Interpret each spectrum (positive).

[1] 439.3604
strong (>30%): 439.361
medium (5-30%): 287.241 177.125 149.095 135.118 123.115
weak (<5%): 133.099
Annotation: Ion C30H47O2+, likely [M+H]+ of C30H46O2; structure open. Likely class: Prenol lipids. A better scan would help confirm this. Estimated probability 0.78. Retention time: 9.1 min.
Possible structures for C30H46O2 [M+H]+ (probability): CC1(CO)CCC2(C)CCC3(C)C(=CC(=O)C4C5(C)CC=CC(C)(C)C5CCC43C)C2C1 (11%) | Olean-12-ene-3,11-dione, CC1(C)CCC2(C)CCC3(C)C(=CC(=O)C4C5(C)CCC(=O)C(C)(C)C5CCC43C)C2C1 (8%) | CC1=CCC2(C)CCC3(C)C(=CC(=O)C4C5(C)CCC(O)C(C)(C)C5CCC43C)C2C1C (5%) | other (76%)
Peaks: m/z 439.361 precursor | m/z 287.241 C20H31O+ | m/z 149.095 C10H13O+ | m/z 135.118 C10H15+ | m/z 123.115 C9H15+

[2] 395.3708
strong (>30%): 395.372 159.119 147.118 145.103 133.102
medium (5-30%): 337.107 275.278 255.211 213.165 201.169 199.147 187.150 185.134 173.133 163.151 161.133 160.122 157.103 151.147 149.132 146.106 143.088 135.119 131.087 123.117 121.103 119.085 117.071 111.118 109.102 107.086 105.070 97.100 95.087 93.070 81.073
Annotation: Best ion formula, uncertain: C29H47+. Estimated probability 0.88. Retention time: 9.2 min.
Possible structures (probability): Ikshusterol, CCC(CCC(C)C1CCC2C3C(O)C=C4CC(O)CCC4(C)C3CCC12C)C(C)C as [M+H-2H2O]+ (19%) | Stigmast-4-ene-3,6-diol, CCC(CCC(C)C1CCC2C3CC(O)C4=CC(O)CCC4(C)C3CCC12C)C(C)C as [M+H-2H2O]+ (4%) | CCC(CCC(C)C1CCC2C3C=CC4=CC=CCC4(C)C3CCC12C)C(C)C as [M+H]+ (4%) | other (73%)
Peaks: m/z 395.372 precursor | m/z 255.211 C19H27+ | m/z 213.165 C16H21+ | m/z 199.147 C15H19+ | m/z 187.150 C14H19+ | m/z 185.134 C14H17+ | m/z 173.133 C13H17+ | m/z 161.133 C12H17+ | m/z 159.119 C12H15+ | m/z 157.103 C12H13+ | m/z 151.147 C11H19+ | m/z 149.132 C11H17+ | m/z 147.118 C11H15+ | m/z 145.103 C11H13+ | m/z 135.119 C10H15+ | m/z 133.102 C10H13+ | m/z 131.087 C10H11+ | m/z 123.117 C9H15+ | m/z 121.103 C9H13+ | m/z 119.085 C9H11+ | m/z 117.071 C9H9+ | m/z 111.118 C8H15+ | m/z 109.102 C8H13+ | m/z 107.086 C8H11+ | m/z 105.070 C8H9+ | m/z 97.100 C7H13+ | m/z 95.087 C7H11+ | m/z 93.070 C7H9+

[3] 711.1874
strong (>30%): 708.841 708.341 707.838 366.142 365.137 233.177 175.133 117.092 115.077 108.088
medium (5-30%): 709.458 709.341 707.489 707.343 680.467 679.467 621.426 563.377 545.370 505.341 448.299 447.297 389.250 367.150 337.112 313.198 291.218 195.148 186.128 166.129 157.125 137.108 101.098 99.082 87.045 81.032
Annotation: By mass alone: 99.082 C6H11O+, 87.045 C4H7O2+. Formula: undetermined. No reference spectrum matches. Retention time: 9.2 min.

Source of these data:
Sample origin: Homo sapiens
Instrument: maXis
Study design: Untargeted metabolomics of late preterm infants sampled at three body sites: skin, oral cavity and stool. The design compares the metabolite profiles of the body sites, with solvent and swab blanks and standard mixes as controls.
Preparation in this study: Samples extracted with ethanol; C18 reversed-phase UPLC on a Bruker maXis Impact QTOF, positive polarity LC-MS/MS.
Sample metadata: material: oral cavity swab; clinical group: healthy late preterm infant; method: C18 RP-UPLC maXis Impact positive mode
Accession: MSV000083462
